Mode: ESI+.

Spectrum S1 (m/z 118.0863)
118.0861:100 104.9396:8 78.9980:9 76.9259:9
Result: Composition C5H12NO2+; not identified further. RT 339 s.

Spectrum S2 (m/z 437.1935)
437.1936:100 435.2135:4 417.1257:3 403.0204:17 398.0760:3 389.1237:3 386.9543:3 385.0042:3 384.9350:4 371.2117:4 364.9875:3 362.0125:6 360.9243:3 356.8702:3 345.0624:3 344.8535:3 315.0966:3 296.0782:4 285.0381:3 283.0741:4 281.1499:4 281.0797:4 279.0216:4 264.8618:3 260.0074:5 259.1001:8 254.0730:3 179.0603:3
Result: Ion formula probably C24H30NaO6+. This ion alone may not settle the call. RT 367 s.

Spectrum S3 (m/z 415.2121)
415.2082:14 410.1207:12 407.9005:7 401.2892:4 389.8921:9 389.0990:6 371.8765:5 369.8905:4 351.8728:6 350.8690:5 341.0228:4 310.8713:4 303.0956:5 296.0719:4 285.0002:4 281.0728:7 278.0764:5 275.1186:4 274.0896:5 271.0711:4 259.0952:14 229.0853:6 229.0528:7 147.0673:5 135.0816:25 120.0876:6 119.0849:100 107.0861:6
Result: C24H31O6+; most likely C24H30O6 as [M+H]+. No structure assigned. Estimated probability 0.82. RT 367 s.
Annotated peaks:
  415.2082: C24H31O6+ precursor
  259.0952: C15H15O4+
  229.0853: C14H13O3+
  135.0816: C9H11O+
  119.0849: C9H11+
  107.0861: C8H11+

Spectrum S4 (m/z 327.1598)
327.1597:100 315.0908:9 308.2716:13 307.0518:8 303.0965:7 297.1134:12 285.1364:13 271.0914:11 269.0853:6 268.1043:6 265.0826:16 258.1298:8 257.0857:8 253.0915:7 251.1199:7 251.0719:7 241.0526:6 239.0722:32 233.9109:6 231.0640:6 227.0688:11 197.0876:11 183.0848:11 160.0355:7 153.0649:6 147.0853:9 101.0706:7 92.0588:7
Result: Ion formula probably C20H23O4+. RT 336 s.

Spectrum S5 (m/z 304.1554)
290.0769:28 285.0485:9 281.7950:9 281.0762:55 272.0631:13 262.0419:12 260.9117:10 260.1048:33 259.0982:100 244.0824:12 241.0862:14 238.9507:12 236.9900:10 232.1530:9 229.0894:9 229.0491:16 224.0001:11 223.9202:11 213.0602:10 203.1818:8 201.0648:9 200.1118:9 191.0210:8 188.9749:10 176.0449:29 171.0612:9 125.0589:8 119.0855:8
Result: Composition C17H22NO4+; not identified further. This scan alone may not settle the call. Much of the strong signal is not assigned to this ion. RT 345 s.

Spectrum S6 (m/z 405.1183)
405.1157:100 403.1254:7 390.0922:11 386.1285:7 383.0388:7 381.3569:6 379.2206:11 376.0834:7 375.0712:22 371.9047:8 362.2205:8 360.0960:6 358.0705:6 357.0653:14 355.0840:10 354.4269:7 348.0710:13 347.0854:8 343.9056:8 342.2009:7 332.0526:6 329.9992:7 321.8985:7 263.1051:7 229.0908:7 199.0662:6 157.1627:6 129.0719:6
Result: Ion formula probably C20H21O9+. RT 358 s.

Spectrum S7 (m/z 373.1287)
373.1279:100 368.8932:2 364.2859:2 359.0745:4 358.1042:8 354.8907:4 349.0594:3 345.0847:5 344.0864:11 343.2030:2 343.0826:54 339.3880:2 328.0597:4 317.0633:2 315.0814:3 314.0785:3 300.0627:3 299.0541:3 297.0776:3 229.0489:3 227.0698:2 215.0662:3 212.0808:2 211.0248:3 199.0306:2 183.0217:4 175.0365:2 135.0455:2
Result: [M+H]+ of C20H20O7; probably Tangeritin, COc1ccc(-c2cc(=O)c3c(OC)c(OC)c(OC)c(OC)c3o2)cc1 or a near isomer. Estimated probability 0.80. RT 342 s.
Annotated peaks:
  373.1279: C20H21O7+ precursor
  343.0826: C18H15O7+ loss of C2H6
  317.0633: C16H13O7+ loss of C4H8
  299.0541: C16H11O6+ loss of C4H10O
  297.0776: C17H13O5+ loss of C3H8O2
  229.0489: C13H9O4+
  227.0698: C14H11O3+
  211.0248: C9H7O6+
Chance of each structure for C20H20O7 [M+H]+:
  Tangeritin, COc1ccc(-c2cc(=O)c3c(OC)c(OC)c(OC)c(OC)c3o2)cc1 0.44
  3,5,7,8,4'-Pentamethoxyflavone, COc1ccc(-c2oc3c(OC)c(OC)cc(OC)c3c(=O)c2OC)cc1 0.05
  5,6,7,8-tetramethoxy-2-(2-methoxyphenyl)chromen-4-one, COc1ccccc1-c1cc(=O)c2c(OC)c(OC)c(OC)c(OC)c2o1 0.04
  not listed 0.47

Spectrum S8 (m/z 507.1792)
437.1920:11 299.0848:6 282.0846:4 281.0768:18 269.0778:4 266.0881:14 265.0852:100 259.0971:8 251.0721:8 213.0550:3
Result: Ion formula probably C30H28NaO6+. This scan alone may not settle the call. Estimated probability 0.82. RT 365 s.
Annotated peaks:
  281.0768: C15H14NaO4+
  269.0778: C14H14NaO4+
  259.0971: C15H15O4+
  251.0721: C16H11O3+

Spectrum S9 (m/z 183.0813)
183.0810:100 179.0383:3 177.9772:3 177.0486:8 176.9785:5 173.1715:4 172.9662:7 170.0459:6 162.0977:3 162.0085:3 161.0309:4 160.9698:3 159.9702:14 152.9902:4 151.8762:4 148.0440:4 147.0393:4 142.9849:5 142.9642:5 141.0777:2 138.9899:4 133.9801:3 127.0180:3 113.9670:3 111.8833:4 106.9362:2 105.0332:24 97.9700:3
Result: Composition C13H11O+; not identified further. This scan alone may not settle the call. RT 337 s.

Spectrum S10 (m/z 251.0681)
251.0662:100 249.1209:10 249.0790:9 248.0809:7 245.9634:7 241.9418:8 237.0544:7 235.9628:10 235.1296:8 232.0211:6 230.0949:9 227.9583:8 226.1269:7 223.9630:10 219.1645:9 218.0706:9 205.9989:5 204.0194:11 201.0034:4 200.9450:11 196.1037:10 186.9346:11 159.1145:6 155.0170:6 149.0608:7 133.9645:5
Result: Ion formula probably C14H12NaO3+. This ion alone may not settle the call. RT 350 s.

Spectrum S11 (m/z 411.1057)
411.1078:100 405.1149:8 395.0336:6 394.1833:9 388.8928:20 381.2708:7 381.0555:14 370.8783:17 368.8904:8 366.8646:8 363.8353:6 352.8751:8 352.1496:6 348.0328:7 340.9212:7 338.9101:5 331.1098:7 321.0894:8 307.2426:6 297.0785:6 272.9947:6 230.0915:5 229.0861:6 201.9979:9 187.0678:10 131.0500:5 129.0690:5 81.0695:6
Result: Ion formula probably C20H20NaO8+. This scan alone may not settle the call. RT 360 s.

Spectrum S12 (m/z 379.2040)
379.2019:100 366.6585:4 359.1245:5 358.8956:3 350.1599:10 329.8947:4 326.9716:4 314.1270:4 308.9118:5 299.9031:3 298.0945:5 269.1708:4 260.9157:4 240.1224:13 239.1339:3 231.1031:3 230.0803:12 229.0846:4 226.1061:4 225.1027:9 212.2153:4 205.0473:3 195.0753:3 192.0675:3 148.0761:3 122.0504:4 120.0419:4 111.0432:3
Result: Ion formula probably C23H27N2O3+. This scan alone may not settle the call. RT 341 s.

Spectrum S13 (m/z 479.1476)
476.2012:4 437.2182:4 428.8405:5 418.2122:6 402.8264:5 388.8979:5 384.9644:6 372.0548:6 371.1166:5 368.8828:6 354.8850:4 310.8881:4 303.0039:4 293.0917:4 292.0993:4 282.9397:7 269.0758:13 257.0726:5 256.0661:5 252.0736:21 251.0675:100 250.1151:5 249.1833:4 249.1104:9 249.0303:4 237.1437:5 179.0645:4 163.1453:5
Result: Composition C28H24NaO6+; not identified further. This scan alone may not settle the call. Estimated probability 0.95. RT 354 s.
Annotated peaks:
  293.0917: C20H14NaO+
  269.0758: C14H14NaO4+
  251.0675: C14H12NaO3+

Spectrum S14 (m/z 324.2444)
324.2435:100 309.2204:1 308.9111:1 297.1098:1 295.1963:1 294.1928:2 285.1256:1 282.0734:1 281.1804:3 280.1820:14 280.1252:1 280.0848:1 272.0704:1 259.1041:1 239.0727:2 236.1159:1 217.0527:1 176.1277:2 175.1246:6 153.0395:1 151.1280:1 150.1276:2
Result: [M+H]+ of C21H29N3; best candidate, uncertain: 4-[4-(diethylamino)benzenecarboximidoyl]-N,N-diethylaniline, CCN(CC)c1ccc(C(=N)c2ccc(N(CC)CC)cc2)cc1. This scan alone may not settle the call. Estimated probability 0.62. RT 340 s.
Annotated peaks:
  324.2435: C21H30N3+ precursor
  280.1820: C18H22N3+ loss of C3H8
  150.1276: C10H16N+
Chance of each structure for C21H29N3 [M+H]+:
  4-[4-(diethylamino)benzenecarboximidoyl]-N,N-diethylaniline, CCN(CC)c1ccc(C(=N)c2ccc(N(CC)CC)cc2)cc1 0.62
  not listed 0.38

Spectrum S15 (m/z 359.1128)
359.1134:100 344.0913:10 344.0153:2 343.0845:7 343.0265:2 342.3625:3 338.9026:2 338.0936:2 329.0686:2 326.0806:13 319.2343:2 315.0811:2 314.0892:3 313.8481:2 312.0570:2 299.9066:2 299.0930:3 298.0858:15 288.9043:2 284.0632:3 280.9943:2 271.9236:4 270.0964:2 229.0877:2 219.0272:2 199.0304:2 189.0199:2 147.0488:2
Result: C19H19O7+; most likely C19H18O7 as [M+H]+. No structure assigned. RT 337 s.

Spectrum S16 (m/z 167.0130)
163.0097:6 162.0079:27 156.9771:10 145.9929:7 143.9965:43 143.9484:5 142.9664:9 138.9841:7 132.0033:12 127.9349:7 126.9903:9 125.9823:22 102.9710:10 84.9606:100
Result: Likely inorganic or metal-containing ion. Estimated probability 0.80. RT 353 s.

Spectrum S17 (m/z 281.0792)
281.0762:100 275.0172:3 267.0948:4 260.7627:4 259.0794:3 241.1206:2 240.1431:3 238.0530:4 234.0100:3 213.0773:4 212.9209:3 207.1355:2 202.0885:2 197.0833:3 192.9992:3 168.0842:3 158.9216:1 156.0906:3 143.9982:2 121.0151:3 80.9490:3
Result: Ion formula probably C15H14NaO4+. This scan alone may not settle the call. RT 347 s.

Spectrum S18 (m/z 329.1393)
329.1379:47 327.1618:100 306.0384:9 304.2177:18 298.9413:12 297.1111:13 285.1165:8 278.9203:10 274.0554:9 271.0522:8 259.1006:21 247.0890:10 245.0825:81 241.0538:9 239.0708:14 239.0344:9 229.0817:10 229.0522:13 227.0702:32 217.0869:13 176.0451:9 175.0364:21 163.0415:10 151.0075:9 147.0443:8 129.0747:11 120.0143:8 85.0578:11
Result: Ion formula probably C19H21O5+. RT 355 s.

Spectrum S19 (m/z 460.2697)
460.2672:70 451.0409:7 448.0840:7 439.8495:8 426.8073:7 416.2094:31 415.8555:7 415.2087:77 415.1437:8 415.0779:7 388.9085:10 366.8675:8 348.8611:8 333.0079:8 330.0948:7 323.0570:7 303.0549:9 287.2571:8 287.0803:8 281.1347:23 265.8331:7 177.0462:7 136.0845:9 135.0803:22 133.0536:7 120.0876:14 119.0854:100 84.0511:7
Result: Losses from the precursor: C2H7N to 415.2087. Low-mass fragments fit 119.0854 C9H11+. No formula scored well. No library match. RT 366 s.

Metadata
Organism: Citrus sinensis
Acquired on: maXis 4G
Preparation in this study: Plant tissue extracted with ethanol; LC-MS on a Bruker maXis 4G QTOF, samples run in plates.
Material: Budwood
Hlb disease rating: 2
Health: Survivor
Strain: Parson Brown
Genotype: rootstock: Sour Orange
Dataset: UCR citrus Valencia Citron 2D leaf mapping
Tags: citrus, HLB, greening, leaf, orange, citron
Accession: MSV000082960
